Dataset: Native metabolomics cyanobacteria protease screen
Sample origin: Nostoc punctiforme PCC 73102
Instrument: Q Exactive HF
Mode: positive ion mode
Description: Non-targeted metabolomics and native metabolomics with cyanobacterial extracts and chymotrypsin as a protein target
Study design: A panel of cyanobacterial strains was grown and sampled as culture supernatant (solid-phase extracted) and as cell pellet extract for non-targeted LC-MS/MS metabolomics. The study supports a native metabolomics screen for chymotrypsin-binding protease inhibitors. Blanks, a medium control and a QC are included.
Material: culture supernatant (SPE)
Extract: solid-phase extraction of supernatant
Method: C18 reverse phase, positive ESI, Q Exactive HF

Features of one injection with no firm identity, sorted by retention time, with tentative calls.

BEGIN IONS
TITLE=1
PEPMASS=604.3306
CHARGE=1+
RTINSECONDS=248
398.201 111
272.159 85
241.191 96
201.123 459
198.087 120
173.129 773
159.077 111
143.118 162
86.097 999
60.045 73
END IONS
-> Small ions: 173.129 C8H17N2O2+, 159.077 C6H11N2O3+, 143.118 C7H15N2O+, 86.097 C5H12N+.

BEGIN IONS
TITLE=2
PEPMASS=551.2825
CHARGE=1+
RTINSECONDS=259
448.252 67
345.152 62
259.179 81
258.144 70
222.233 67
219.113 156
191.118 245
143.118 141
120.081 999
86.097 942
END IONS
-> Small ions: 143.118 C7H15N2O+, 120.081 C8H10N+, 86.097 C5H12N+. Tentative formulas, best first: C25H39N6O8+ 0.14.

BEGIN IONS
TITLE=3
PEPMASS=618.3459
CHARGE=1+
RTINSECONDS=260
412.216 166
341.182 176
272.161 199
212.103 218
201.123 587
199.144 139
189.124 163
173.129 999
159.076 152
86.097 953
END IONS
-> Small ions: 173.129 C8H17N2O2+, 159.076 C6H11N2O3+, 86.097 C5H12N+.

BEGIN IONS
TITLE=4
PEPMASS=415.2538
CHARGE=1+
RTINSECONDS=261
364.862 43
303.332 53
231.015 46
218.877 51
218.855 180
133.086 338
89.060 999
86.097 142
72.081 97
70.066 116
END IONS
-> Small ions: 133.086 C6H13O3+, 89.060 C4H9O2+, 86.097 C5H12N+, 70.066 C4H8N+.

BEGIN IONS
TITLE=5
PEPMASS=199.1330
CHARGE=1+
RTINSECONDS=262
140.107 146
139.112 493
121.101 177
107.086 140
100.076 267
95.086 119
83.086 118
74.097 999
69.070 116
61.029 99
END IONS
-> C11H19O3+; most likely C11H18O3 as [M+H]+. No structure assigned. Some main peaks are unassigned, so the spectrum may be mixed.

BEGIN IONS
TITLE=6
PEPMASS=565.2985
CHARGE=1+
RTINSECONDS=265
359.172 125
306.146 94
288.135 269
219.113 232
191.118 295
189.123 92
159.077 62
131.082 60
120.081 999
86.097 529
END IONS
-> Ion formula probably C26H41N6O8+.
Annotated peaks: 359.172: C18H23N4O4+ | 306.146: C15H20N3O4+ | 288.135: C15H18N3O3+ | 219.113: C12H15N2O2+ | 191.118: C11H15N2O+ | 189.123: C8H17N2O3+ | 159.077: C6H11N2O3+ | 131.082: C5H11N2O2+ | 120.081: C8H10N+ | 86.097: C5H12N+

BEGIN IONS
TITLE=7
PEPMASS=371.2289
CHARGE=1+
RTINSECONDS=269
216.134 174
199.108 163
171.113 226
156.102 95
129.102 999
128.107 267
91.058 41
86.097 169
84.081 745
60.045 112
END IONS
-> C17H31N4O5+; most likely C17H30N4O5 as [M+H]+. No structure assigned.
Annotated peaks: 216.134: C9H18N3O3+ | 199.108: C9H15N2O3+ | 171.113: C8H15N2O2+ | 156.102: C8H14NO2+ | 129.102: C6H13N2O+ | 128.107: C7H14NO+ | 86.097: C5H12N+ | 84.081: C5H10N+ | 60.045: C2H6NO+

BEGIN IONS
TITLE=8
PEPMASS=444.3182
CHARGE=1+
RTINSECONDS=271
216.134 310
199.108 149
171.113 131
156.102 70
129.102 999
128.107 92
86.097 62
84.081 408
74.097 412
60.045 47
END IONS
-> Small ions: 171.113 C8H15N2O2+, 156.102 C8H14NO2+, 129.102 C6H13N2O+, 128.107 C7H14NO+, 86.097 C5H12N+, 84.081 C5H10N+, 74.097 C4H12N+. Tentative formulas, best first: C21H42N5O5+ 0.32.

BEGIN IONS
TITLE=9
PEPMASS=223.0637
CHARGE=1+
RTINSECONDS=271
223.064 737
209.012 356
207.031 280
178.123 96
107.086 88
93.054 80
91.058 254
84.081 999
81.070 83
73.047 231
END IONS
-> Small ions: 107.086 C8H11+, 84.081 C5H10N+, 81.070 C6H9+.

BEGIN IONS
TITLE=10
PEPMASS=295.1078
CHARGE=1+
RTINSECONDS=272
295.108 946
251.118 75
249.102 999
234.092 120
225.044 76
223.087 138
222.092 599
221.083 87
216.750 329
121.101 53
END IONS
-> C17H15N2O3+; most likely C17H14N2O3 as [M+H]+. No structure assigned.
Annotated peaks: 295.108: C17H15N2O3+ (precursor) | 251.118: C16H15N2O+ (loss of CO2) | 249.102: C16H13N2O+ (loss of CH2O2) | 234.092: C16H12NO+ (loss of CH3NO2) | 223.087: C14H11N2O+ (loss of C3H4O2) | 222.092: C15H12NO+ (loss of C2H3NO2)

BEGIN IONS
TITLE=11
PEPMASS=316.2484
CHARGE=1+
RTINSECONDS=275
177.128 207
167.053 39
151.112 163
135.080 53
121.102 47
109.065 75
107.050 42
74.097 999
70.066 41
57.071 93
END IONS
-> Ion formula probably C17H34NO4+.
Annotated peaks: 151.112: C10H15O+ | 135.080: C9H11O+ | 121.102: C9H13+ | 109.065: C7H9O+ | 107.050: C7H7O+ | 74.097: C4H12N+ | 70.066: C4H8N+ | 57.071: C4H9+

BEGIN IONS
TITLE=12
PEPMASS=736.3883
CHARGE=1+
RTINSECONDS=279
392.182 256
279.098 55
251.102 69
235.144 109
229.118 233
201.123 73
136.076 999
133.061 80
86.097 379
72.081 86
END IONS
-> Small ions: 136.076 C8H10NO+, 86.097 C5H12N+, 72.081 C4H10N+.

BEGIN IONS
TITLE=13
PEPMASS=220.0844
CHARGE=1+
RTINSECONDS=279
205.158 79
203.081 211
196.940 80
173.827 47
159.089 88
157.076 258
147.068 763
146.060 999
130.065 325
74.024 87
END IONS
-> Small ions: 146.060 C9H8NO+, 130.065 C9H8N+.

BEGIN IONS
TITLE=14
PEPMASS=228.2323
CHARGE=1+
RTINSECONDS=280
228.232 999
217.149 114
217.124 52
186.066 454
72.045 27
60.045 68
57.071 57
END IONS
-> Small ions: 72.045 C3H6NO+, 60.045 C2H6NO+.

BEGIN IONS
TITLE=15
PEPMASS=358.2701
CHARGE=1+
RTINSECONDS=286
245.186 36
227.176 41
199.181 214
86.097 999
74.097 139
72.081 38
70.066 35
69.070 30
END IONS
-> C18H36N3O4+; most likely C18H35N3O4 as [M+H]+. No structure assigned.
Annotated peaks: 227.176: C12H23N2O2+ | 199.181: C11H23N2O+ | 86.097: C5H12N+ | 74.097: C4H12N+
Ranked candidates for C18H35N3O4 [M+H]+: 15% Leu-leu-leu, CC(C)CC(N)C(=O)NC(CC(C)C)C(=O)NC(CC(C)C)C(=O)O | 4% Ile-Ile-Ile, CCC(C)C(N)C(=O)NC(C(=O)NC(C(=O)O)C(C)CC)C(C)CC | 81% other

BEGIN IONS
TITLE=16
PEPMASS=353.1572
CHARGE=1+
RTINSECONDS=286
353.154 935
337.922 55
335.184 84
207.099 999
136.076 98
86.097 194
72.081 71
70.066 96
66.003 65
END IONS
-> Neutral losses: C6H10O4 to 207.099. Small ions: 136.076 C8H10NO+, 86.097 C5H12N+, 72.081 C4H10N+, 70.066 C4H8N+.

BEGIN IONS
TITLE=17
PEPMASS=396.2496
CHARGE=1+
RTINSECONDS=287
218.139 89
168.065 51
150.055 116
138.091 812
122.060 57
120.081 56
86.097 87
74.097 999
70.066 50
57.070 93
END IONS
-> Tentative formulas, best first: C20H34N3O5+ 0.84. Top candidate: [M+H]+ of C20H33N3O5. Assuming C20H34N3O5+: assigned ions: 218.139 C10H20NO4+, 168.065 C8H10NO3+, 150.055 C8H8NO2+, 138.091 C8H12NO+, 122.060 C7H8NO+, 120.081 C8H10N+, 86.097 C5H12N+, 74.097 C4H12N+, 70.066 C4H8N+, 57.070 C4H9+.

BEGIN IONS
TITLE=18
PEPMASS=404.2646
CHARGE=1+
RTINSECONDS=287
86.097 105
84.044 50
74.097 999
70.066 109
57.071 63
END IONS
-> Small ions: 84.044 C4H6NO+, 74.097 C4H12N+. Tentative formulas, best first: C20H38NO7+ 0.46.

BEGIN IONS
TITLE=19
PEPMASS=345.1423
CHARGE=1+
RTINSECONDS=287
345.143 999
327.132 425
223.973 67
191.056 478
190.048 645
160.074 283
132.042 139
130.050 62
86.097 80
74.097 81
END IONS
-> Ion formula probably C16H22N2NaO5+.
Annotated peaks: 345.143: C16H22N2NaO5+ (precursor) | 327.132: C16H20N2NaO4+ (loss of H2O) | 191.056: C8H10NNaO3+• | 190.048: C8H9NNaO3+ | 160.074: C8H11NNaO+ | 132.042: C6H7NNaO+ | 130.050: C5H8NO3+ | 86.097: C5H12N+ | 74.097: C4H12N+

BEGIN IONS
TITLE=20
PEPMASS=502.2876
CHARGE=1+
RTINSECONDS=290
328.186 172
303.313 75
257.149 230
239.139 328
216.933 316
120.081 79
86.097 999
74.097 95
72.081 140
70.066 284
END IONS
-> Small ions: 120.081 C8H10N+, 86.097 C5H12N+, 72.081 C4H10N+.

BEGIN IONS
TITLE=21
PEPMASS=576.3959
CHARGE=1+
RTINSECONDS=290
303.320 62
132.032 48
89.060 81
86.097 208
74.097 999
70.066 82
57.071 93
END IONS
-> Small ions: 89.060 C4H9O2+, 86.097 C5H12N+, 74.097 C4H12N+, 70.066 C4H8N+.

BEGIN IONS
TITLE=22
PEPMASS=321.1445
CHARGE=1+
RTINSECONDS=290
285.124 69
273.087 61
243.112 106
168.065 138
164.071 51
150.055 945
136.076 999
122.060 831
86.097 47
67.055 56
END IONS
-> Ion formula probably C16H21N2O5+.
Annotated peaks: 285.124: C16H17N2O3+ (loss of 2 H2O) | 273.087: C14H13N2O4+ (loss of C2H8O) | 243.112: C14H15N2O2+ (loss of C2H6O3) | 168.065: C8H10NO3+ | 164.071: C9H10NO2+ | 150.055: C8H8NO2+ | 136.076: C8H10NO+ | 122.060: C7H8NO+ | 86.097: C5H12N+ | 67.055: C5H7+
Ranked candidates for C16H20N2O5 [M+H]+: 7% CC1=C(O)C(=CO)C(CO)=CN1Cc1cnc(C)c(O)c1CO | 4% Cc1ncc(Cc2nc(C)c(O)c(CO)c2CO)c(CO)c1O | 4% Cc1ncc(CO)c(Cc2nc(C)c(O)c(CO)c2CO)c1O | 3% CC1=C(O)C(=CO)C(CO)=CN1Cc1c(CO)cnc(C)c1O | 82% other

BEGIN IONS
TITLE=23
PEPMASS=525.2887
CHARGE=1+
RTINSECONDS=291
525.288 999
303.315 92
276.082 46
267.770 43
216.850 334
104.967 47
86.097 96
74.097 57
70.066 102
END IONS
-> Small ions: 86.097 C5H12N+, 70.066 C4H8N+.

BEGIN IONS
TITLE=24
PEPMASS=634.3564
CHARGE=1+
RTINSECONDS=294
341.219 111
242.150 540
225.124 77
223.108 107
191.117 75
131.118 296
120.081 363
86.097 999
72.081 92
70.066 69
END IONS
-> Small ions: 131.118 C6H15N2O+, 120.081 C8H10N+, 86.097 C5H12N+, 72.081 C4H10N+.

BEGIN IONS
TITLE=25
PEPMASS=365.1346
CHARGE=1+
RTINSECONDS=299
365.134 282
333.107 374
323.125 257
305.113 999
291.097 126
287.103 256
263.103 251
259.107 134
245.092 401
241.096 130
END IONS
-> C17H21N2O7+; most likely C17H20N2O7 as [M+H]+. No structure assigned.
Annotated peaks: 365.134: C17H21N2O7+ (precursor) | 323.125: C15H19N2O6+ (loss of C2H2O) | 305.113: C15H17N2O5+ (loss of C2H4O2) | 287.103: C15H15N2O4+ (loss of C2H6O3) | 263.103: C13H15N2O4+ | 245.092: C13H13N2O3+ | 241.096: C11H15NO5+•

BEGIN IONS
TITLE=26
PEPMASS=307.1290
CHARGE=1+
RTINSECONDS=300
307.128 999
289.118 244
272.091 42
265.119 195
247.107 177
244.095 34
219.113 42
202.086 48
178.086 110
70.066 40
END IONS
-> Neutral losses: C2H2O to 265.119, C5H7NO3 to 178.086. Small ions: 70.066 C4H8N+.

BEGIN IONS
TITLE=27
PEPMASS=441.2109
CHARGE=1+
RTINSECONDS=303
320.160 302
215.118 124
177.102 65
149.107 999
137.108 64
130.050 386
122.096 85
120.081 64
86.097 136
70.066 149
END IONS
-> Small ions: 149.107 C9H13N2+, 137.108 C8H13N2+, 130.050 C5H8NO3+, 120.081 C8H10N+, 86.097 C5H12N+, 70.066 C4H8N+.

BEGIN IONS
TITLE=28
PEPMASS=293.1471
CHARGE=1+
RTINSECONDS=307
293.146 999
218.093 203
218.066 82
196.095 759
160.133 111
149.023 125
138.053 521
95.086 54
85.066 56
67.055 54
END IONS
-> Ion formula probably C13H22N2NaO4+.
Annotated peaks: 293.146: C13H22N2NaO4+ (precursor) | 218.093: C11H15NaO3+• | 196.095: C8H15NNaO3+ (loss of C5H7NO) | 160.133: C8H18NO2+ | 149.023: C8H5O3+ | 138.053: C5H9NNaO2+ | 95.086: C7H11+ | 85.066: C5H9O+ | 67.055: C5H7+

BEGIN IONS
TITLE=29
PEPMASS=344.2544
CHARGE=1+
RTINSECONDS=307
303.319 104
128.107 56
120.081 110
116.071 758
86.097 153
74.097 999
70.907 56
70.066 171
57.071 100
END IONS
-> Ion formula probably C17H34N3O4+.
Annotated peaks: 128.107: C7H14NO+ | 120.081: C8H10N+ | 116.071: C5H10NO2+ | 86.097: C5H12N+ | 74.097: C4H12N+ | 70.066: C4H8N+ | 57.071: C4H9+

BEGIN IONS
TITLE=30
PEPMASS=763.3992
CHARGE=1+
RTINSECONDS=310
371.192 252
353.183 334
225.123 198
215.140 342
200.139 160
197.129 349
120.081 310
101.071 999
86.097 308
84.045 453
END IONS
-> Small ions: 120.081 C8H10N+, 101.071 C4H9N2O+, 86.097 C5H12N+, 84.045 C4H6NO+.

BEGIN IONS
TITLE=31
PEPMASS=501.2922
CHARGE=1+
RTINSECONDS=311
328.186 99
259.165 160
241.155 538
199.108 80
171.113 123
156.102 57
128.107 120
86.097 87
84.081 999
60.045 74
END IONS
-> Small ions: 171.113 C8H15N2O2+, 156.102 C8H14NO2+, 128.107 C7H14NO+, 86.097 C5H12N+, 84.081 C5H10N+. Tentative formulas, best first: C23H41N4O8+ 0.10.

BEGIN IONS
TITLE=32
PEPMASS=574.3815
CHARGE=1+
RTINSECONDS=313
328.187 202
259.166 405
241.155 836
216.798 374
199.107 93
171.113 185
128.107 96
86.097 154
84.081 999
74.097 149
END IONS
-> Small ions: 171.113 C8H15N2O2+, 86.097 C5H12N+, 84.081 C5H10N+, 74.097 C4H12N+. Tentative formulas, best first: C27H52N5O8+ 0.11.

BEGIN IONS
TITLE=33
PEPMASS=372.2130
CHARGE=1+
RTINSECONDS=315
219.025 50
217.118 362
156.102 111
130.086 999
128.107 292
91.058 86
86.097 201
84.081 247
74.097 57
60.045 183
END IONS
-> Ion formula probably C17H30N3O6+.
Annotated peaks: 217.118: C9H17N2O4+ | 156.102: C8H14NO2+ | 130.086: C6H12NO2+ | 128.107: C7H14NO+ | 86.097: C5H12N+ | 84.081: C5H10N+ | 74.097: C4H12N+ | 60.045: C2H6NO+

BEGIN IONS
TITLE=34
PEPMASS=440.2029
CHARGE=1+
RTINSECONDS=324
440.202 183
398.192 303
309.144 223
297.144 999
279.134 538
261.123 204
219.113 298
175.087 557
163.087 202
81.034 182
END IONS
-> Ion formula probably C20H30N3O8+.
Annotated peaks: 440.202: C20H30N3O8+ (precursor) | 309.144: C15H21N2O5+ | 297.144: C14H21N2O5+ | 279.134: C14H19N2O4+ | 261.123: C14H17N2O3+ | 219.113: C12H15N2O2+ | 175.087: C10H11N2O+ | 163.087: C9H11N2O+ | 81.034: C5H5O+
